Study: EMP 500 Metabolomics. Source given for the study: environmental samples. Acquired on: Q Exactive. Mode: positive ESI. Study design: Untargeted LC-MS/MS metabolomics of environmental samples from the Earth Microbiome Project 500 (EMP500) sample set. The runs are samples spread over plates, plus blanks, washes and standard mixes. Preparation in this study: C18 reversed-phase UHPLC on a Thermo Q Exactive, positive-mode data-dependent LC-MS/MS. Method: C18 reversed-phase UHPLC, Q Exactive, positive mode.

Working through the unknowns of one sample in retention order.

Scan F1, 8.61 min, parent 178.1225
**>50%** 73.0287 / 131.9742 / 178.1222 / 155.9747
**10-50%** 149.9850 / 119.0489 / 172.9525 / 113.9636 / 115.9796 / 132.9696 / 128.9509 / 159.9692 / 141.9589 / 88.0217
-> Ion formula probably C11H16NO+. Much of the strong signal is not assigned to this ion.

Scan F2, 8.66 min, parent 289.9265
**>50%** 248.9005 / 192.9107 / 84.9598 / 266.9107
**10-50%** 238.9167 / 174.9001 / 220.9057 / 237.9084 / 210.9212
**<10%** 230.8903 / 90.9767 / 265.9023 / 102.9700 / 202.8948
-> Likely inorganic or metal-containing ion. Estimated probability 0.80.

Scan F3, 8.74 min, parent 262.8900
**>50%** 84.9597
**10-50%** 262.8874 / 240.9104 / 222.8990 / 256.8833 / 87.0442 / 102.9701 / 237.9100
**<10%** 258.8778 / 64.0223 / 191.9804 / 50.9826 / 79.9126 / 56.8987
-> Likely inorganic or metal-containing ion. Estimated probability 0.80.
